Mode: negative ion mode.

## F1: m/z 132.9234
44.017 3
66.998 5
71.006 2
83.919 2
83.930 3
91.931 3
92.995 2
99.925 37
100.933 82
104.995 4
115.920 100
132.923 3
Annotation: Reads as inorganic or metal-containing ion. RT 9.9 min. Collision energy 35.

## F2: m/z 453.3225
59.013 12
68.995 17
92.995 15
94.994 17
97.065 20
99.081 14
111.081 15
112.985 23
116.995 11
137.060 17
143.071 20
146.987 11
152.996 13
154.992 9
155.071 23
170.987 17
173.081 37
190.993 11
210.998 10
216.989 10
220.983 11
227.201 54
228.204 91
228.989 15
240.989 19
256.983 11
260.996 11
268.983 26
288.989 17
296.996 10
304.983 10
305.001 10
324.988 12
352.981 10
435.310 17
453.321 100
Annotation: Ion C26H45O6-, likely [M-H]- of C26H46O6; structure open. Much of the strong signal is not assigned to this ion. The spectrum may be mixed. RT 9.9 min. Collision energy 35.

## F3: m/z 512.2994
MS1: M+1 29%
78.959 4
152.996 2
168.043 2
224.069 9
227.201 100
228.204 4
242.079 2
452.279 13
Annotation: Tentatively the lipid LPC 14:0 (C22H46NO7P, [M+HCOO]-). RT 9.9 min. Collision energy 35.
Assigned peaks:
  m/z 224.069 C7H15NO5P-
  m/z 227.201 C14H27O2-

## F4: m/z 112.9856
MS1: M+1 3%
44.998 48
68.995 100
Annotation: [M-H]- of C2HF3O2, probably Trifluoroacetic acid, O=C(O)C(F)(F)F. Likely class: Carboxylic acids and derivatives. RT 9.9 min. Collision energy 35.
Ranked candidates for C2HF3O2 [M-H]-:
  Trifluoroacetic acid, O=C(O)C(F)(F)F, p=0.81
  not listed, p=0.19
Assigned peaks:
  m/z 68.995 CF3- (loss of CO2)

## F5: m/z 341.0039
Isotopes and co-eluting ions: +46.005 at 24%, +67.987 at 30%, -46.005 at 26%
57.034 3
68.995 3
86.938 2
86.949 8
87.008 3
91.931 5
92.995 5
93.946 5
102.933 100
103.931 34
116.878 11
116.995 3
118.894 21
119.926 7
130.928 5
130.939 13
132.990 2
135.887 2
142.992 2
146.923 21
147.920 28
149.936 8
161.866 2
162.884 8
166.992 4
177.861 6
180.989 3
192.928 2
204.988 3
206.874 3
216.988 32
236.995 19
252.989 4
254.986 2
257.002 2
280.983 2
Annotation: Likely nickel adduct ion: NiC10H11N4O6-. RT 9.9 min. Collision energy 35.

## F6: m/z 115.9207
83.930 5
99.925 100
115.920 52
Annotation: Reads as inorganic or metal-containing ion. This scan alone may not settle the call. RT 9.9 min. Collision energy 35.

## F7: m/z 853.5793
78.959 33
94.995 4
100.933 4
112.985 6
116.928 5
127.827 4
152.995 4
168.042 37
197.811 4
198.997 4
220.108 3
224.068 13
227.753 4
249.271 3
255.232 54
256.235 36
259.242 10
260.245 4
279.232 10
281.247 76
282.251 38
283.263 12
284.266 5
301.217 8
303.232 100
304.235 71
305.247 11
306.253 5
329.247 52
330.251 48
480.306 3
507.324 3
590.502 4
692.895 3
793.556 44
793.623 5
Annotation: [M+HCOO]- of PC 38:5, C46H82NO8P. What was isolated is the M+1 isotope of that ion. RT 9.9 min. Collision energy 35.

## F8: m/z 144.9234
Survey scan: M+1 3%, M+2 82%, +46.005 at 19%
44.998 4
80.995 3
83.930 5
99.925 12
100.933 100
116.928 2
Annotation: Reads as inorganic or metal-containing ion. RT 9.9 min. Collision energy 35.

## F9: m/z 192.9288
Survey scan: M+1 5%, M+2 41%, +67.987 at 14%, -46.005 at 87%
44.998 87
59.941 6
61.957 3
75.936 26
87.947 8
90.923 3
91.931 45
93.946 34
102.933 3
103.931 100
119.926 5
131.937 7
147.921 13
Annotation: Reads as inorganic or metal-containing ion. RT 9.9 min. Collision energy 35.

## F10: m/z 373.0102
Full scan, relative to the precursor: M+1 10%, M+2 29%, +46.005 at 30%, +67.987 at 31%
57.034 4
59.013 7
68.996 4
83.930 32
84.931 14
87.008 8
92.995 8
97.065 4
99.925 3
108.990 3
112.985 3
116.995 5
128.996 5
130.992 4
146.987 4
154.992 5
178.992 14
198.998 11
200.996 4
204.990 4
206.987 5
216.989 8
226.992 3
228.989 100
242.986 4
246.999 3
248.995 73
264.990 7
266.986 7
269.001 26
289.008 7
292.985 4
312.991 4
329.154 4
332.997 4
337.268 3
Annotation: No annotation. RT 10.0 min. Collision energy 35.

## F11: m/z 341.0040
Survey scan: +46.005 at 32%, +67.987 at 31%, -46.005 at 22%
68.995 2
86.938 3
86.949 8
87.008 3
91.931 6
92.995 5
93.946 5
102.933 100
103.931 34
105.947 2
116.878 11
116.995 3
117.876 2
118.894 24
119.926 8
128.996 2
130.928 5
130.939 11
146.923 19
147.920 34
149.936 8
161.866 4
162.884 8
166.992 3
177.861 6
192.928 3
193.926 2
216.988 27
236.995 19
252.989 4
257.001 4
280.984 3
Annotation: Reads as inorganic or metal-containing ion. RT 10.0 min. Collision energy 35.

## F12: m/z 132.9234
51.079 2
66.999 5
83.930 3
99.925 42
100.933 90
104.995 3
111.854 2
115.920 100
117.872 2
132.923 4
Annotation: Reads as inorganic or metal-containing ion. RT 10.0 min. Collision energy 35.

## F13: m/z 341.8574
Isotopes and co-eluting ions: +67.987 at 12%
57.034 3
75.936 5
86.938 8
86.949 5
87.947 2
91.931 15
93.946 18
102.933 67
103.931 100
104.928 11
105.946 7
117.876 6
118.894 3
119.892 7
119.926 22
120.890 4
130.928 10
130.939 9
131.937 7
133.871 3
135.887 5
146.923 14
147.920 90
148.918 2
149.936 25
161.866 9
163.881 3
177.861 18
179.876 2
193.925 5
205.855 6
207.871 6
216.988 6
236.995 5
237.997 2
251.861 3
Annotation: Reads as inorganic or metal-containing ion. RT 10.0 min. Collision energy 35.

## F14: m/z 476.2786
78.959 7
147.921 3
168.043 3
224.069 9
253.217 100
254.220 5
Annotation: Ion C23H43NO7P-, likely [M-H]- of C23H44NO7P; structure open. Likely class: Glycerophospholipids. This scan alone may not settle the call. The spectrum may be mixed. RT 10.0 min. Collision energy 35.
Assigned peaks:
  m/z 78.959 O3P-
  m/z 224.069 C7H15NO5P-
  m/z 253.217 C16H29O2-

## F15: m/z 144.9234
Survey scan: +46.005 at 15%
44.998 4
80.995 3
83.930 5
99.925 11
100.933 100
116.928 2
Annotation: Reads as inorganic or metal-containing ion. RT 10.0 min. Collision energy 35.

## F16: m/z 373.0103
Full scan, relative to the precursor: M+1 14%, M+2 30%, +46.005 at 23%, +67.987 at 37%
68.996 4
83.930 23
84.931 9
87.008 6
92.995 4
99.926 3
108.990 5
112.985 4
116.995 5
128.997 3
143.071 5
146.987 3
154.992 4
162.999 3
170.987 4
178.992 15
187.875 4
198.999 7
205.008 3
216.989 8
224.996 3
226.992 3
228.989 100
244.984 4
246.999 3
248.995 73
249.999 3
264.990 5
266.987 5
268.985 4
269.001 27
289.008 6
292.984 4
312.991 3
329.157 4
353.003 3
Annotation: No confident match or formula. RT 10.0 min. Collision energy 35.

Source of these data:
Species: Homo sapiens
MS platform: Thermo Orbitrap Fusion Lumos Tribrid
Run details: time: day 28 after CAR T infusion; clinical group: leukemia, short-term responder to CD19 CAR T therapy; method: reversed-phase negative; material: bone marrow serum; treatment: CD19 CAR T cell therapy; sample source: Bone marrow serum
Data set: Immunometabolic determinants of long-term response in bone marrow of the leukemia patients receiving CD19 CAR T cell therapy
